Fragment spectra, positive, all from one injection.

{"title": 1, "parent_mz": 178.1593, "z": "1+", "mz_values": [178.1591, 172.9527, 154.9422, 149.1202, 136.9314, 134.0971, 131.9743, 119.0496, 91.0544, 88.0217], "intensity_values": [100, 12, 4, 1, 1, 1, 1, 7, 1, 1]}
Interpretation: Tentative composition C12H20N+. This spectrum alone may not be enough to confirm it. Elutes at 67 s.

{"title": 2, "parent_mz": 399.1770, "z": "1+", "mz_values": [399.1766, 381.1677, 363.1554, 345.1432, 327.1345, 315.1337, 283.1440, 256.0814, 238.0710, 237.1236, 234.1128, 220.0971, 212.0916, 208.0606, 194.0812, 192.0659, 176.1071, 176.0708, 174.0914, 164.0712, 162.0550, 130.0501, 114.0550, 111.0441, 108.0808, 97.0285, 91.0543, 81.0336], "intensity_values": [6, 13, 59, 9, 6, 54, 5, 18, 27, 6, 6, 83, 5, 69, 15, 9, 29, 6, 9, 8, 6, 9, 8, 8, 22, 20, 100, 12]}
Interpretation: Reads as metal adduct ion. Elutes at 70 s.

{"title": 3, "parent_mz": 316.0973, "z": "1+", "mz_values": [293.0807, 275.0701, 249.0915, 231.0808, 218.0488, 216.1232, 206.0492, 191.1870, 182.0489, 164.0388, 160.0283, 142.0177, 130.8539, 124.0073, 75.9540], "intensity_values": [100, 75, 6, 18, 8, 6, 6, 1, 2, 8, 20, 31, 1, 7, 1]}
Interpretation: Probably not a sample metabolite as such: calcium adduct ion, CaC16H20O4+. Elutes at 70 s.

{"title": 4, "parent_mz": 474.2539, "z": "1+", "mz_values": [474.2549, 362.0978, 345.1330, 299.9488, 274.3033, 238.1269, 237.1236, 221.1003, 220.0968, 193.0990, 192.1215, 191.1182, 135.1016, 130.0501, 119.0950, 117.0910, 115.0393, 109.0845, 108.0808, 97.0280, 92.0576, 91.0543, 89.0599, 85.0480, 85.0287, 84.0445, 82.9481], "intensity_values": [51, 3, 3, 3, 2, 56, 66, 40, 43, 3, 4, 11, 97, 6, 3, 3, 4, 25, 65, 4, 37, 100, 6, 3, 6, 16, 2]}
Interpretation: Fragments with one fitting formula: 135.1016 C6H15O3+, 130.0501 C5H8NO3+, 108.0808 C7H10N+, 91.0543 C7H7+, 89.0599 C4H9O2+, 85.0287 C4H5O2+, 84.0445 C4H6NO+. Commonly read as 91.0543 (benzyl or tropylium), 84.0445 (glutamate or glutamine fragment), though other structures fit. Formula: undetermined. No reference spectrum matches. Elutes at 71 s.

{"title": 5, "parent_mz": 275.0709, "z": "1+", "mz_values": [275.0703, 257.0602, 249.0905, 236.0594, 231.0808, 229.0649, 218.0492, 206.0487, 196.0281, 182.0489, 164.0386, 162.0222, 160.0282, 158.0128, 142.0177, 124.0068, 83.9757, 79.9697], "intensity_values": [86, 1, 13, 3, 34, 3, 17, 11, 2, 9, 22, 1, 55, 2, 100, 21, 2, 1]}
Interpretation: Probably not a sample metabolite as such: calcium adduct ion, CaC12H15N2O3+. Elutes at 71 s.

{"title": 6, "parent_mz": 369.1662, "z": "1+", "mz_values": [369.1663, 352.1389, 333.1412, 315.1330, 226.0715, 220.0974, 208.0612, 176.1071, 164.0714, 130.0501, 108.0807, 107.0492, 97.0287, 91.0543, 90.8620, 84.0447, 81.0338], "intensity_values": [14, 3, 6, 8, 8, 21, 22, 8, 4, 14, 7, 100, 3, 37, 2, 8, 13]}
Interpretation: Ion C17H25N2O7+, likely [M+H]+ of C17H24N2O7; structure open. Elutes at 83 s.
Peak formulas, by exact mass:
- 81.0338: C5H5O+
- 84.0447: C4H6NO+
- 91.0543: C7H7+
- 107.0492: C7H7O+
- 108.0807: C7H10N+
- 130.0501: C5H8NO3+
- 176.1071: C11H14NO+
- 208.0612: C10H10NO4+
- 220.0974: C12H14NO3+
- 226.0715: C10H12NO5+
- 315.1330: C17H19N2O4+ (3 H2O lost)
- 369.1663: C17H25N2O7+ (precursor)

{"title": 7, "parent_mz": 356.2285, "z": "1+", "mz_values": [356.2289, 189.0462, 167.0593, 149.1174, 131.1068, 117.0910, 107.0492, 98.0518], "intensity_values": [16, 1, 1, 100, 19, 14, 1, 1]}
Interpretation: Tentative formulas, best first: C15H34NO8+ 0.77. Top candidate: [M+NH4]+ of C15H30O8. Assuming C15H34NO8+: fragment formulas: 149.1174 C7H17O3+, 131.1068 C7H15O2+, 117.0910 C6H13O2+. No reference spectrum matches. Elutes at 86 s.

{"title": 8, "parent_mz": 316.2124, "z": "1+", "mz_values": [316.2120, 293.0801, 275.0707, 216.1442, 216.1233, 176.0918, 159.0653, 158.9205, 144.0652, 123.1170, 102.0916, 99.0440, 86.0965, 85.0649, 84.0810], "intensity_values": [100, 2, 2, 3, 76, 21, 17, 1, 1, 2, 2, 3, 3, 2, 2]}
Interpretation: Tentatively COC(=O)CCC(=O)OCCN1C(C)(C)CC(O)CC1(C)C (C16H29NO5, [M+H]+). Elutes at 87 s.
Possible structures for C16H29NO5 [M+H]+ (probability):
- COC(=O)CCC(=O)OCCN1C(C)(C)CC(O)CC1(C)C: 65%
- C=C(CC(=O)OC)OOCCN1C(C)(C)CC(O)CC1(C)C: 6%
- COC(=O)CCC(=O)OCCN1C(C)(C)CCC(O)C1(C)C: 3%
- none of these: 26%
Peak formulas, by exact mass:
- 99.0440: C5H7O2+
- 159.0653: C7H11O4+
- 176.0918: C7H14NO4+
- 216.1233: C10H18NO4+
- 316.2120: C16H30NO5+ (precursor)

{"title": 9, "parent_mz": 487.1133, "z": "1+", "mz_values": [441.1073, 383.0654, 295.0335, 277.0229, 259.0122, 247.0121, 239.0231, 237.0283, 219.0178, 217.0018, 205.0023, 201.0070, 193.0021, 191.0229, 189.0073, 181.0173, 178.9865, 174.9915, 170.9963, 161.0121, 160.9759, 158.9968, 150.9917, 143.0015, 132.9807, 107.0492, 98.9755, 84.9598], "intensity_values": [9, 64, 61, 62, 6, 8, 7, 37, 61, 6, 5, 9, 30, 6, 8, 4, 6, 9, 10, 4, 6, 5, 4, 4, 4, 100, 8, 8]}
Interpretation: Fragments with one fitting formula: 107.0492 C7H7O+. Tentative formulas, best first: C18H23N4O10S+ 0.39. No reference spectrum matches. Elutes at 89 s.

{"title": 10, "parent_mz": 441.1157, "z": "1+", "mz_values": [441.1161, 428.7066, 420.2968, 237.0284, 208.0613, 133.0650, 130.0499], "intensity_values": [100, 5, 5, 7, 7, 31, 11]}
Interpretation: Fragments with one fitting formula: 130.0499 C5H8NO3+. Formula: undetermined. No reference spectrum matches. Elutes at 89 s.

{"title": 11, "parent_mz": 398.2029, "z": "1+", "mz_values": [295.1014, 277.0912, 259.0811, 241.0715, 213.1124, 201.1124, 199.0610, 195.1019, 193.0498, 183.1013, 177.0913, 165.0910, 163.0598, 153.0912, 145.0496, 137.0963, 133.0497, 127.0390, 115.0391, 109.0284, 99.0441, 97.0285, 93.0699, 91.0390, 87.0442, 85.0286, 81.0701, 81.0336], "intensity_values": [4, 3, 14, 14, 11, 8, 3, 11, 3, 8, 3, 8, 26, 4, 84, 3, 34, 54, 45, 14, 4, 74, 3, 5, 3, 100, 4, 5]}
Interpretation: Tentatively C=C(C)CCOC1OC(COC2OCC(O)C(O)C2O)C(O)C(O)C1O or a related isomer (C16H28O10, [M+NH4]+). Elutes at 102 s.
Possible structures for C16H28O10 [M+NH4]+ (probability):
- C=C(C)CCOC1OC(COC2OCC(O)C(O)C2O)C(O)C(O)C1O: 8%
- C=C(C)CCOC1OC(COC2OC(CO)C(O)C2O)C(O)C(O)C1O: 5%
- CCC=CCOC1OC(COC2OCC(O)C(O)C2O)C(O)C(O)C1O: 5%
- none of these: 82%
Peak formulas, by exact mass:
- 81.0336: C5H5O+
- 85.0286: C4H5O2+
- 91.0390: C3H7O3+
- 97.0285: C5H5O2+
- 99.0441: C5H7O2+
- 109.0284: C6H5O2+
- 115.0391: C5H7O3+
- 127.0390: C6H7O3+
- 133.0497: C5H9O4+
- 145.0496: C6H9O4+
- 163.0598: C6H11O5+
- 165.0910: C10H13O2+
- 183.1013: C10H15O3+
- 195.1019: C11H15O3+
- 201.1124: C10H17O4+
- 213.1124: C11H17O4+

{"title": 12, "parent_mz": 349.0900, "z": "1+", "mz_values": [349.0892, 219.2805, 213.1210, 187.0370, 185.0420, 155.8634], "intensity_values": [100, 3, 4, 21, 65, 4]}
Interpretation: Tentatively Coumaroyl Hexoside, O=C(C=Cc1ccc(O)cc1)OC1OC(CO)C(O)C(O)C1O or a related isomer (C15H18O8, [M+Na]+). Elutes at 106 s.
Possible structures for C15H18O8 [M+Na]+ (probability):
- Coumaroyl Hexoside, O=C(C=Cc1ccc(O)cc1)OC1OC(CO)C(O)C(O)C1O: 13%
- O=C(C=Cc1ccccc1O)OC1OC(CO)C(O)C(O)C1O: 4%
- O=C(O)C=Cc1ccc(OC2OC(CO)C(O)C(O)C2O)cc1: 3%
- none of these: 80%
Peak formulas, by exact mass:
- 185.0420: C6H10NaO5+
- 187.0370: C9H8NaO3+
- 349.0892: C15H18NaO8+ (precursor)

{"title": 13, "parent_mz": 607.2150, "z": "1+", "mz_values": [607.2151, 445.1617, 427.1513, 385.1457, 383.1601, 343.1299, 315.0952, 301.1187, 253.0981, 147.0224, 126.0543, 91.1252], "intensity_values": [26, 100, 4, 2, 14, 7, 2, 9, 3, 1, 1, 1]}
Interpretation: Losses from the precursor: C6H10O5 to 445.1617. Tentative formulas, best first: C28H35N2O13+ 0.45. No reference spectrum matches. Elutes at 109 s.

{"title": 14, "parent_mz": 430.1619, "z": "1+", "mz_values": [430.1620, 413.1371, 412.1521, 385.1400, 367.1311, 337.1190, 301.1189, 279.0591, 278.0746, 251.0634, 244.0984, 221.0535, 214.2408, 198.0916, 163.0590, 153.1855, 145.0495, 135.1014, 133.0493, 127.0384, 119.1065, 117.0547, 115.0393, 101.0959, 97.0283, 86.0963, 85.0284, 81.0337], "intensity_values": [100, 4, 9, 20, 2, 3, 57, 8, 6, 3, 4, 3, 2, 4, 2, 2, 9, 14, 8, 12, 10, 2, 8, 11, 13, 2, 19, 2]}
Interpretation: Tentatively CCCCCC(O)SCC(NC(=O)CCC(N)C(=O)O)C(=O)NCC(=O)O or a related isomer (C16H29N3O7S, [M+Na]+). Elutes at 111 s.
Peak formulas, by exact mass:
- 85.0284: C4H5O2+
- 97.0283: C5H5O2+
- 101.0959: C6H13O+
- 115.0393: C5H7O3+
- 119.1065: C6H15O2+
- 127.0384: C6H7O3+
- 133.0493: C5H9O4+
- 135.1014: C6H15O3+
- 145.0495: C6H9O4+
- 221.0535: C8H10N2NaO4+
- 244.0984: C9H19NNaO3S+
- 251.0634: C9H12N2NaO5+
- 301.1189: C11H22N2NaO4S+
- 337.1190: C14H22N2NaO4S+ (C2H7NO3 lost)
- 385.1400: C15H26N2NaO6S+ (CH3NO lost)
- 412.1521: C16H27N3NaO6S+ (H2O lost)
- 413.1371: C16H26N2NaO7S+ (NH3 lost)
- 430.1620: C16H29N3NaO7S+ (precursor)

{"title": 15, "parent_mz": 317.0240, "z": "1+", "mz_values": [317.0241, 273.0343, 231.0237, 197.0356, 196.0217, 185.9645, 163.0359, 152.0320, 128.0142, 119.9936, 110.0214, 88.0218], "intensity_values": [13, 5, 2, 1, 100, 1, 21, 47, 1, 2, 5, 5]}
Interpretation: Tentative composition C9H14N2NaO5S2+. Elutes at 113 s.
Peak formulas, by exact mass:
- 88.0218: C3H6NS+
- 110.0214: C3H5NNaO2+
- 152.0320: C5H7NNaO3+
- 273.0343: C8H14N2NaO3S2+ (CO2 lost)
- 317.0241: C9H14N2NaO5S2+ (precursor)

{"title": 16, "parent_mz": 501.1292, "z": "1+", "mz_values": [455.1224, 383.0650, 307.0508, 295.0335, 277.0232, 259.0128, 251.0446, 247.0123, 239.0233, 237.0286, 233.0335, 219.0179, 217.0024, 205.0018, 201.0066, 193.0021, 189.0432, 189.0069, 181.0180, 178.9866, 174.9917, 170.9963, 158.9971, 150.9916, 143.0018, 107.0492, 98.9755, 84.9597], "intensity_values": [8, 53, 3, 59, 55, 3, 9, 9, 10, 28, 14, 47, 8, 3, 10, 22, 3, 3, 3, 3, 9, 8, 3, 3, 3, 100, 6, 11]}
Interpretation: Reads as metal adduct ion. Elutes at 116 s.

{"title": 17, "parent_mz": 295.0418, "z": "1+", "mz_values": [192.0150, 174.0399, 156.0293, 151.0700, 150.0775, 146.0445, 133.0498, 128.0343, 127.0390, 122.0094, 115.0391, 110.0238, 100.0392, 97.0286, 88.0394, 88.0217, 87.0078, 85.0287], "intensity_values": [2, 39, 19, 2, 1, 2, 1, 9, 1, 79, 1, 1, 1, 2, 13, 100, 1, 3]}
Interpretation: Tentative composition C9H15N2O5S2+. Another ion of the same compound would help confirm this. Elutes at 117 s.
Peak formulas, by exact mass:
- 88.0217: C3H6NS+
- 88.0394: C3H6NO2+
- 128.0343: C5H6NO3+
- 156.0293: C6H6NO4+

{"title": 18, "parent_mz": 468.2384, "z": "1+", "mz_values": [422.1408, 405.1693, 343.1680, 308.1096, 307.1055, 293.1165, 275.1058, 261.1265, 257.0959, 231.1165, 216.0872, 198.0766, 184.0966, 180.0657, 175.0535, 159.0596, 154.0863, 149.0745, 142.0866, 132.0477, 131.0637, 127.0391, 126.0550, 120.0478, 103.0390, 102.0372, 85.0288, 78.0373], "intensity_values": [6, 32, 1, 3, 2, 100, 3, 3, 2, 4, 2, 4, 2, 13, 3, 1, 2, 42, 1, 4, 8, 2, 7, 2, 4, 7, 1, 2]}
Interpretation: Tentative formulas, best first: C19H38N3O8S+ 0.57. Assuming C19H38N3O8S+: fragment formulas: 405.1693 C17H29N2O7S+, 293.1165 C11H21N2O5S+, 198.0766 C9H12NO4+, 180.0657 C9H10NO3+, 149.0745 C5H13N2OS+, 132.0477 C5H10NOS+, 131.0637 C5H11N2S+, 126.0550 C6H8NO2+, 102.0372 C4H8NS+. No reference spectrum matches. Elutes at 118 s.

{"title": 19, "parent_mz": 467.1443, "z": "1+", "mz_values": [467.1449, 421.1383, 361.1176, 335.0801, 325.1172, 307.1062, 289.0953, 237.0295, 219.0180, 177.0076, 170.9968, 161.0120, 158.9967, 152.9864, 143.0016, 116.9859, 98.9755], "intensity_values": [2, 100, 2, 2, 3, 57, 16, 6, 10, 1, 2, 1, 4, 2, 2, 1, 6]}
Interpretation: Reads as metal adduct ion. Elutes at 120 s.

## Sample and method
Organism: Cucumis melo
MS platform: Q Exactive
Preparation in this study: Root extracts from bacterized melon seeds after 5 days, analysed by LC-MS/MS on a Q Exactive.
Run details: treatment: uninoculated control; material: seed root; setting: root position: mitad; time: 5 days
Project: Bacterized roots 3
